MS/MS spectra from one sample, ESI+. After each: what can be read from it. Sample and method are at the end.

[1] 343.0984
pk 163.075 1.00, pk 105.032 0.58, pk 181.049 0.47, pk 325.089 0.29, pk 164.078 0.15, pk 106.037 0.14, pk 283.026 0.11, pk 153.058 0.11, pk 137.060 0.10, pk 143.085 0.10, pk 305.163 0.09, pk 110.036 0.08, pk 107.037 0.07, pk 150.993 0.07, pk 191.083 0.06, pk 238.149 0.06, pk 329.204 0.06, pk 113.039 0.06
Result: C15H19O9+; most likely C15H20O10 as [M+H-H2O]+. No structure assigned. This scan alone may not settle the call. Retention 3.2 min.
Possible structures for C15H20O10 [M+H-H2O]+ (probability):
  COc1cc(C(=O)OCC2OC(O)C(O)C(O)C2O)cc(OC)c1O (25%)
  Benzoic acid + 1O, 2MeO, O-Hex, COc1cc(C(=O)OC2OC(CO)C(O)C(O)C2O)cc(OC)c1O (7%)
  Glucosyringic acid, COc1cc(C(=O)O)cc(OC)c1OC1OC(CO)C(O)C(O)C1O (6%)
  something else (62%)
Peaks:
  105.032 C7H5O+
  113.039 C9H5+
  137.060 C8H9O2+
  143.085 C11H11+
  163.075 C10H11O2+
  181.049 C9H9O4+
  325.089 C15H17O8+ (H2O lost)

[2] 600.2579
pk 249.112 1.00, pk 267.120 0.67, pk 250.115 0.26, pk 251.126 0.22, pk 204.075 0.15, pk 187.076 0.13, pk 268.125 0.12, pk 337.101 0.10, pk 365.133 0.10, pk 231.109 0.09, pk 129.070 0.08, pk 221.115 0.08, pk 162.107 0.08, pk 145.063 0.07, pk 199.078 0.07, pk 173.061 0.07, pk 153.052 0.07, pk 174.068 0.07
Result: Best ion formula, uncertain: C28H42NO13+. Retention 2.6 min.
Possible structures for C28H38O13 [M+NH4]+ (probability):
  Lyoniresinol 9'-glucoside, COc1cc(C2c3c(cc(OC)c(O)c3OC)CC(CO)C2COC2OC(CO)C(O)C(O)C2O)cc(OC)c1O (30%)
  Lyoniresinol 9-glucoside, COc1cc(C2c3c(cc(OC)c(O)c3OC)CC(COC3OC(CO)C(O)C(O)C3O)C2CO)cc(OC)c1O (5%)
  something else (65%)
Peaks:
  129.070 C10H9+
  145.063 C10H9O+
  173.061 C11H9O2+
  187.076 C12H11O2+
  199.078 C6H15O7+
  221.115 C13H17O3+
  249.112 C14H17O4+
  251.126 C14H19O4+
  267.120 C14H19O5+

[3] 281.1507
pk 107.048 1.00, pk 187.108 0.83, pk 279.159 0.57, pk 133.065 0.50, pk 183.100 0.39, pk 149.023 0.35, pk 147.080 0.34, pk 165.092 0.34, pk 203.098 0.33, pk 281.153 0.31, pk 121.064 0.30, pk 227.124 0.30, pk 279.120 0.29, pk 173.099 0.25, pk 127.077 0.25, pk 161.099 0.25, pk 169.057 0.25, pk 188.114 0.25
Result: Best ion formula, uncertain: C19H21O2+. This scan alone may not settle the call. Some main peaks are unassigned, so the spectrum may be mixed. Retention 3.1 min.

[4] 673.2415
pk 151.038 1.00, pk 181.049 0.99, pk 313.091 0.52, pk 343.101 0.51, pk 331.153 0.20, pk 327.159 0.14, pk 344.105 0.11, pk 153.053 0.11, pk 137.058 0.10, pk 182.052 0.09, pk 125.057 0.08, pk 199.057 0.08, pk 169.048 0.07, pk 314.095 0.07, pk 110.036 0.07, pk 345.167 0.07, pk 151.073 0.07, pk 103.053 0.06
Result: C34H41O14+; most likely C34H40O14 as [M+H]+. No structure assigned. Retention 3.4 min.
Peaks:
  103.053 C8H7+
  137.058 C8H9O2+
  151.038 C8H7O3+
  151.073 C9H11O2+
  153.053 C8H9O3+
  169.048 C8H9O4+
  181.049 C9H9O4+
  199.057 C9H11O5+
  313.091 C14H17O8+
  327.159 C20H23O4+
  331.153 C19H23O5+
  343.101 C15H19O9+
  345.167 C20H25O5+

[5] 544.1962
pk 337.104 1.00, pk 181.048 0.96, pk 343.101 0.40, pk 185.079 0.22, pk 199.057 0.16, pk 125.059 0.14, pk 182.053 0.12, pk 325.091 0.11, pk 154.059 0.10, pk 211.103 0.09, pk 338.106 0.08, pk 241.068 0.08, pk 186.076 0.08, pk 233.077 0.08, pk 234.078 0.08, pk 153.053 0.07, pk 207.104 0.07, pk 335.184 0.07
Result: Best ion formula, uncertain: C24H34NO13+. This scan alone may not settle the call. Retention 3.2 min.
Possible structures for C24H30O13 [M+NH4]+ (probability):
  COc1cc(C(=O)OCC2OC(Oc3cc(OC)c(OC)c(OC)c3)C(O)C(O)C2O)cc(OC)c1O (13%)
  something else (87%)
Peaks:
  125.059 C7H9O2+
  153.053 C8H9O3+
  181.048 C9H9O4+
  185.079 C9H13O4+
  186.076 C8H12NO4+
  199.057 C9H11O5+
  233.077 C13H13O4+
  241.068 C11H13O6+
  325.091 C15H17O8+
  335.184 C19H27O5+
  343.101 C15H19O9+

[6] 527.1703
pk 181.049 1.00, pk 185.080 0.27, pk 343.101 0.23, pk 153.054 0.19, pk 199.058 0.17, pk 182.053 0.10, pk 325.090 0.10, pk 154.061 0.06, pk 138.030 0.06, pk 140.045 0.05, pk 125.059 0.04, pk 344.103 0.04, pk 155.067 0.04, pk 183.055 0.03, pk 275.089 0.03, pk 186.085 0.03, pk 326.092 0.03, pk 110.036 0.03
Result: Tentatively COc1cc(C(=O)OCC2OC(Oc3cc(OC)c(OC)c(OC)c3)C(O)C(O)C2O)cc(OC)c1O or a related isomer (C24H30O13, [M+H]+). Likely class: Tannins. Retention 3.2 min.
Possible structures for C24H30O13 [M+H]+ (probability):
  COc1cc(C(=O)OCC2OC(Oc3cc(OC)c(OC)c(OC)c3)C(O)C(O)C2O)cc(OC)c1O (12%)
  COc1cc(OC)c(OC2OC(COC(=O)c3cc(OC)c(O)c(OC)c3)C(O)C(O)C2O)c(OC)c1 (in silico) (4%)
  something else (84%)
Peaks:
  125.059 C7H9O2+
  153.054 C8H9O3+
  181.049 C9H9O4+
  185.080 C9H13O4+
  199.058 C9H11O5+
  325.090 C15H17O8+
  343.101 C15H19O9+

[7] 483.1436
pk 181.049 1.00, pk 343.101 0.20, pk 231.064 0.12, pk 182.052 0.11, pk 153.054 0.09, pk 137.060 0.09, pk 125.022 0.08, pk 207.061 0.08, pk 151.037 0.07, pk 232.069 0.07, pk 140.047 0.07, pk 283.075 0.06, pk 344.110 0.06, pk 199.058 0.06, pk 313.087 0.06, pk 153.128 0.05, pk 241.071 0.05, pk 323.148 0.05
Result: Tentatively 4-Hydroxy-2-methoxyphenol 1-O-(6-O-syringoyl)glucoside, COc1cc(O)ccc1OC1OC(COC(=O)c2cc(OC)c(O)c(OC)c2)C(O)C(O)C1O or a related isomer (C22H26O12, [M+H]+). Likely class: Tannins. Retention 2.8 min.
Possible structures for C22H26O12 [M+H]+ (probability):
  4-Hydroxy-2-methoxyphenol 1-O-(6-O-syringoyl)glucoside, COc1cc(O)ccc1OC1OC(COC(=O)c2cc(OC)c(O)c(OC)c2)C(O)C(O)C1O (20%)
  COc1cc(OC2OC(COC(=O)c3cc(OC)c(O)c(OC)c3)C(O)C(O)C2O)ccc1O (18%)
  something else (62%)
Peaks:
  125.022 C6H5O3+
  137.060 C8H9O2+
  151.037 C8H7O3+
  153.054 C8H9O3+
  153.128 C10H17O+
  181.049 C9H9O4+
  199.058 C9H11O5+
  231.064 C13H11O4+
  241.071 C11H13O6+
  313.087 C14H17O8+
  323.148 C17H23O6+
  343.101 C15H19O9+

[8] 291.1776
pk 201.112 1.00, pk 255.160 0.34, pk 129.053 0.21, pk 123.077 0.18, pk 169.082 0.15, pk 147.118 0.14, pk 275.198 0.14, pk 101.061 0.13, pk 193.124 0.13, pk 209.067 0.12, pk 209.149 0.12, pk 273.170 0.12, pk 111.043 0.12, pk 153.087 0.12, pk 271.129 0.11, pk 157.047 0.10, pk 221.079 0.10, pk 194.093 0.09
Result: C14H27O6+; most likely C14H26O6 as [M+H]+. No structure assigned. Likely class: Fatty Acyls. This scan alone may not settle the call. Retention 3.4 min.
Possible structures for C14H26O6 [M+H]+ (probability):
  AA-BD2 linear, O=C(CCCCC(=O)OCCCCO)OCCCCO (10%)
  bis(3-hydroxybutyl) hexanedioate, CC(O)CCOC(=O)CCCCC(=O)OCCC(C)O (5%)
  bis(3-hydroxy-2-methylpropyl) hexanedioate, CC(CO)COC(=O)CCCCC(=O)OCC(C)CO (3%)
  something else (82%)
Peaks:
  111.043 C6H7O2+
  129.053 C6H9O3+
  157.047 C7H9O4+
  201.112 C10H17O4+ (C4H10O2 lost)
  255.160 C14H23O4+ (2 H2O lost)
  273.170 C14H25O5+ (H2O lost)

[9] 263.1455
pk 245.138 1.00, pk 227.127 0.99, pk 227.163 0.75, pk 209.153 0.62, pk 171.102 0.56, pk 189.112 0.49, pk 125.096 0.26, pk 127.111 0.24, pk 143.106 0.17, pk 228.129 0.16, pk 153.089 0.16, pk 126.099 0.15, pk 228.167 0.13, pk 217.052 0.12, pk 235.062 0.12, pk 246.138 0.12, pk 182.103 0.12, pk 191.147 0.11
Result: Tentatively the lipid MG 9:1;O2 (C12H22O6, [M+H]+). Retention 2.9 min.
Peaks:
  125.096 C8H13O+
  127.111 C8H15O+
  143.106 C8H15O2+
  153.089 C9H13O2+
  171.102 C9H15O3+ (C3H8O3 lost)
  189.112 C9H17O4+ (C3H6O2 lost)
  227.127 C12H19O4+ (2 H2O lost)
  245.138 C12H21O5+ (H2O lost)

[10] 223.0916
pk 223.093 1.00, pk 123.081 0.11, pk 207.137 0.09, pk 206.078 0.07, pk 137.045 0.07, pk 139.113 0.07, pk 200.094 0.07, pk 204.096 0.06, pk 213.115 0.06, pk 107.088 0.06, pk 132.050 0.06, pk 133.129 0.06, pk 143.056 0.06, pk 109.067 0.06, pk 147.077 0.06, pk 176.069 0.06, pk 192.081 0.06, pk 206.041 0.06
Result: Best ion formula, uncertain: C10H16NaO4+. Another ion of the same compound would help confirm this. Retention 3.4 min.

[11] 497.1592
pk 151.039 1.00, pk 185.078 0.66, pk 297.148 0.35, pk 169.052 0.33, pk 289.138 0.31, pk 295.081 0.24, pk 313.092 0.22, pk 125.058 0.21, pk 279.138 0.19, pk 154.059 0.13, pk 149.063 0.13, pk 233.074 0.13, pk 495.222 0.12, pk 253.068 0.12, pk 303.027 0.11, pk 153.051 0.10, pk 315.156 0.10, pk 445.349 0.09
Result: Best ion formula, uncertain: C23H29O12+. This scan alone may not settle the call. Retention 3.2 min.
Possible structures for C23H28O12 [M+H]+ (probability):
  COc1cc(C(=O)OCC2OC(Oc3cc(OC)c(OC)c(OC)c3)C(O)C(O)C2O)ccc1O (10%)
  something else (90%)
Peaks:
  125.058 C7H9O2+
  151.039 C8H7O3+
  185.078 C9H13O4+
  253.068 C12H13O6+
  279.138 C19H19O2+
  289.138 C17H21O4+
  295.081 C14H15O7+
  297.148 C19H21O3+
  313.092 C14H17O8+
  315.156 C19H23O4+

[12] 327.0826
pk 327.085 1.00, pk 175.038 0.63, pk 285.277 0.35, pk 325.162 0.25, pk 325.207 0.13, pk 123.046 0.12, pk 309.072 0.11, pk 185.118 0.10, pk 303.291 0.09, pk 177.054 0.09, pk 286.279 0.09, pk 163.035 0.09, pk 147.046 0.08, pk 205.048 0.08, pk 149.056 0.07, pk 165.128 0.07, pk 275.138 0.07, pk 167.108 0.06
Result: Best ion formula, uncertain: C18H15O6+. This scan alone may not settle the call. Retention 2.6 min.

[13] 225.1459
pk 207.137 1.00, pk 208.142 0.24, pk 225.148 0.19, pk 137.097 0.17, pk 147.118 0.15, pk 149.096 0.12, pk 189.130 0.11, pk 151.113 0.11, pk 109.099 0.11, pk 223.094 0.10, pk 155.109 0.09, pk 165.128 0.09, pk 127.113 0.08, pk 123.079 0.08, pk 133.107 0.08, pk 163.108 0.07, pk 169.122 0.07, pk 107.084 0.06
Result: C13H21O3+; most likely C13H20O3 as [M+H]+. No structure assigned. This scan alone may not settle the call. Retention 3.0 min.
Peaks:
  107.084 C8H11+
  109.099 C8H13+
  123.079 C8H11O+
  127.113 C8H15O+ (C5H6O2 lost)
  137.097 C9H13O+ (C4H8O2 lost)
  147.118 C11H15+ (C2H6O3 lost)
  149.096 C10H13O+ (C3H8O2 lost)
  169.122 C10H17O2+ (C3H4O lost)
  207.137 C13H19O2+ (H2O lost)
  225.148 C13H21O3+ precursor

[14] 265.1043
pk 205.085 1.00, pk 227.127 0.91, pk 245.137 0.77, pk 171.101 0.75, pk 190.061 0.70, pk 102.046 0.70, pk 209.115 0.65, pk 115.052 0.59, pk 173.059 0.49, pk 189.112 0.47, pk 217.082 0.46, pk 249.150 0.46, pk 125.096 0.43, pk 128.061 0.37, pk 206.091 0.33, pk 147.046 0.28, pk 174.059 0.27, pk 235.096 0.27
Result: Best ion formula, uncertain: C14H17O5+. This scan alone may not settle the call. Retention 3.0 min.

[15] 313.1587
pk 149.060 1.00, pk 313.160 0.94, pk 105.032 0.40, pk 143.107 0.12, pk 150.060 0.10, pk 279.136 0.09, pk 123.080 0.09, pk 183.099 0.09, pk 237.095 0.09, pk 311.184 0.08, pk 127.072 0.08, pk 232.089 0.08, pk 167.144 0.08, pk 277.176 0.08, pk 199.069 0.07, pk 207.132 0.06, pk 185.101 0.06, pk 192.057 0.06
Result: C14H26NaO6+; most likely C14H26O6 as [M+Na]+. No structure assigned. Another ion of the same compound would help confirm this. Retention 3.4 min.
Peaks:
  123.080 C8H11O+
  127.072 C5H12NaO2+
  143.107 C8H15O2+
  149.060 C9H9O2+
  207.132 C11H20NaO2+
  313.160 C14H26NaO6+ precursor

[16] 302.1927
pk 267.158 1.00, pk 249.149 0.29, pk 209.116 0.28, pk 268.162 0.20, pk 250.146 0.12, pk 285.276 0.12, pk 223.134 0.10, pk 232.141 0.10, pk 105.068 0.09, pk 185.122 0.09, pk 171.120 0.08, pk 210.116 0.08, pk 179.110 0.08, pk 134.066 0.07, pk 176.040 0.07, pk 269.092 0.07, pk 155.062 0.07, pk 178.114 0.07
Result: Best ion formula, uncertain: C15H28NO5+. This scan alone may not settle the call. Retention 3.1 min.
Peaks:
  105.068 C8H9+
  209.116 C12H17O3+ (C3H11NO2 lost)
  223.134 C13H19O3+ (C2H9NO2 lost)
  249.149 C15H21O3+ (2 H2O + NH3 lost)
  267.158 C15H23O4+ (H2O + NH3 lost)

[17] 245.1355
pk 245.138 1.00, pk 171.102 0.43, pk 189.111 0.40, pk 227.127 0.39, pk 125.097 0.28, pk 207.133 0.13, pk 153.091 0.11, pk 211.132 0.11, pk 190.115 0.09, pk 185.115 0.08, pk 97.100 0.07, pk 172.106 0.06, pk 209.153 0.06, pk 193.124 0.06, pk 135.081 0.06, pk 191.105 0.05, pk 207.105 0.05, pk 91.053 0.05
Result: Best ion formula, uncertain: C12H21O5+. This scan alone may not settle the call. Retention 2.9 min.
Peaks:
  91.053 C7H7+
  97.100 C7H13+
  125.097 C8H13O+
  135.081 C9H11O+
  153.091 C9H13O2+ (C3H8O3 lost)
  171.102 C9H15O3+ (C3H6O2 lost)
  185.115 C10H17O3+ (C2H4O2 lost)
  189.111 C9H17O4+ (C3H4O lost)
  191.105 C12H15O2+ (3 H2O lost)
  227.127 C12H19O4+ (H2O lost)
  245.138 C12H21O5+ precursor

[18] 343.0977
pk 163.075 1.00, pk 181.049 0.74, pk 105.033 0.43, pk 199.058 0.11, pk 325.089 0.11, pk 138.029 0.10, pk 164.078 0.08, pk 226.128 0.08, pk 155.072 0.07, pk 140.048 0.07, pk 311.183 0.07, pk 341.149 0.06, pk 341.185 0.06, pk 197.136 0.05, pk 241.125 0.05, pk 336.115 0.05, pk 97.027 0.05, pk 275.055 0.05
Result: Best ion formula, uncertain: C22H15O4+. May be an in-source fragment. Retention 2.6 min.

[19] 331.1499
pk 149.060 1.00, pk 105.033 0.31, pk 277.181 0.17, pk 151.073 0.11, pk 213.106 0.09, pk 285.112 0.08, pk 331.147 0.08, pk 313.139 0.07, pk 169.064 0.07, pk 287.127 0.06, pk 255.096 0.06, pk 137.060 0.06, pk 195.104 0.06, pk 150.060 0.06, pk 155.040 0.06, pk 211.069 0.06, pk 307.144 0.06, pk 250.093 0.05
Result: Best ion formula, uncertain: C19H23O5+. This scan alone may not settle the call. Retention 3.3 min.
Peaks:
  105.033 C7H5O+
  137.060 C8H9O2+
  149.060 C9H9O2+
  151.073 C9H11O2+
  169.064 C12H9O+
  285.112 C17H17O4+ (C2H6O lost)
  287.127 C17H19O4+ (C2H4O lost)
  313.139 C19H21O4+ (H2O lost)

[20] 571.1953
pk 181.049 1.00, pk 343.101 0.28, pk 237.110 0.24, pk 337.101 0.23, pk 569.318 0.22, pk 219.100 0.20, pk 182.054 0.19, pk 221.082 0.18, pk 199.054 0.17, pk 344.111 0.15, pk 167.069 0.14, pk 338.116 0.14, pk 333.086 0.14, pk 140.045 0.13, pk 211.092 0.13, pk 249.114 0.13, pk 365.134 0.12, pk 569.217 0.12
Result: C26H35O14+; most likely C26H34O14 as [M+H]+. No structure assigned. This scan alone may not settle the call. Retention 2.6 min.
Peaks:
  167.069 C9H11O3+
  181.049 C9H9O4+
  219.100 C13H15O3+
  221.082 C12H13O4+
  237.110 C13H17O4+
  343.101 C15H19O9+

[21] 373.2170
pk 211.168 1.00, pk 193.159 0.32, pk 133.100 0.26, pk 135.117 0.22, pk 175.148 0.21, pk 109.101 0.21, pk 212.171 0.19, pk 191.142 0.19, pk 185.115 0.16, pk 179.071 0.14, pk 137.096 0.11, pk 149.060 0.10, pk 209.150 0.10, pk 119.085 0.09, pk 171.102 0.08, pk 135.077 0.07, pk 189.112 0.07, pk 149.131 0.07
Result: C19H33O7+; most likely C19H32O7 as [M+H]+. No structure assigned. Retention 3.0 min.
Peaks:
  109.101 C8H13+
  119.085 C9H11+
  133.100 C10H13+
  135.117 C10H15+
  137.096 C9H13O+
  149.060 C9H9O2+
  149.131 C11H17+
  171.102 C9H15O3+
  175.148 C13H19+
  179.071 C10H11O3+
  185.115 C10H17O3+
  189.112 C9H17O4+
  191.142 C13H19O+
  193.159 C13H21O+
  209.150 C13H21O2+
  211.168 C13H23O2+

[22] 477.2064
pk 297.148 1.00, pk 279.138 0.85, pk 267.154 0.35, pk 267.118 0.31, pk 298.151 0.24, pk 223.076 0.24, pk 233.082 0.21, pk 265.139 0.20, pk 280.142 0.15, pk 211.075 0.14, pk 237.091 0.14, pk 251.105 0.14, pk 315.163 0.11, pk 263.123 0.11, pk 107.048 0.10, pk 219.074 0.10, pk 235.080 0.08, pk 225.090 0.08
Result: Best ion formula, uncertain: C25H33O9+. This scan alone may not settle the call. Retention 3.2 min.
Peaks:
  107.048 C7H7O+
  211.075 C14H11O2+
  223.076 C15H11O2+
  225.090 C15H13O2+
  233.082 C13H13O4+
  235.080 C9H15O7+
  237.091 C16H13O2+
  251.105 C17H15O2+
  265.139 C15H21O4+
  279.138 C19H19O2+
  297.148 C19H21O3+

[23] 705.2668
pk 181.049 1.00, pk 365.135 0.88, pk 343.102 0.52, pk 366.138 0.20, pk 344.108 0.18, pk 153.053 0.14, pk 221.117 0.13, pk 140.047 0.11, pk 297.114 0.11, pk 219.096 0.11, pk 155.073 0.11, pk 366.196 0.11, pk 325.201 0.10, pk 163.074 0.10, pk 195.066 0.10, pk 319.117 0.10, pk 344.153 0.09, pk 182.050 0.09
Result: C35H45O15+; most likely C35H44O15 as [M+H]+. No structure assigned. This scan alone may not settle the call. Retention 3.4 min.
Possible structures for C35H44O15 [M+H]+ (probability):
  COc1cc(CC(CO)C(CO)Cc2ccc(OC3OC(COC(=O)c4cc(OC)c(O)c(OC)c4)C(O)C(O)C3O)c(OC)c2)ccc1O (in silico) (11%)
  something else (89%)
Peaks:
  153.053 C8H9O3+
  163.074 C10H11O2+
  181.049 C9H9O4+
  195.066 C10H11O4+
  221.117 C13H17O3+
  319.117 C17H19O6+
  325.201 C18H29O5+
  343.102 C15H19O9+
  365.135 C22H21O5+

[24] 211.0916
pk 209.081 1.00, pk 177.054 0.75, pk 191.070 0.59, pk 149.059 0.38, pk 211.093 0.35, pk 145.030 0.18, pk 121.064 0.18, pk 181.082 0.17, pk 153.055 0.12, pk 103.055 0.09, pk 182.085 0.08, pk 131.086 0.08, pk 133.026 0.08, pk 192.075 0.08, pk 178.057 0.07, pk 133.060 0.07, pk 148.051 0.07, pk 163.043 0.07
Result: Best ion formula, uncertain: C9H16NaO4+. Retention 3.0 min.

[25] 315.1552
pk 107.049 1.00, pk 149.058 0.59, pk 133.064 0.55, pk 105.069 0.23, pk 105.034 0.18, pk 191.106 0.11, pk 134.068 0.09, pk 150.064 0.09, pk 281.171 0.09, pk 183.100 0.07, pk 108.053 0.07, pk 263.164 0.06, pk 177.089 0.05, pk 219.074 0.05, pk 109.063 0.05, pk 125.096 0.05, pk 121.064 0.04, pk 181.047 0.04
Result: Tentatively Platyphyllonol, O=C(CCc1ccc(O)cc1)CC(O)CCc1ccc(O)cc1 (C19H22O4, [M+H]+). Retention 3.2 min.
Possible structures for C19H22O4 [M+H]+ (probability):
  Platyphyllonol, O=C(CCc1ccc(O)cc1)CC(O)CCc1ccc(O)cc1 (52%)
  something else (48%)
Peaks:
  105.034 C7H5O+
  105.069 C8H9+
  107.049 C7H7O+
  109.063 C7H9O+
  121.064 C8H9O+
  125.096 C8H13O+
  133.064 C9H9O+
  149.058 C9H9O2+
  177.089 C11H13O2+
  181.047 C9H9O4+
  183.100 C10H15O3+
  191.106 C12H15O2+

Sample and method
Organism or sample type: Homo sapiens
Mass spectrometer: maXis
Preparation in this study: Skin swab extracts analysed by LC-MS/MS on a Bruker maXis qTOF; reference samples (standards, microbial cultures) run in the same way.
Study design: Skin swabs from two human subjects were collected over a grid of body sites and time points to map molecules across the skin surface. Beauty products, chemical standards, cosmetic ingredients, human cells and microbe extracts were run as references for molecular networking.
Sample: material: skin swab
Data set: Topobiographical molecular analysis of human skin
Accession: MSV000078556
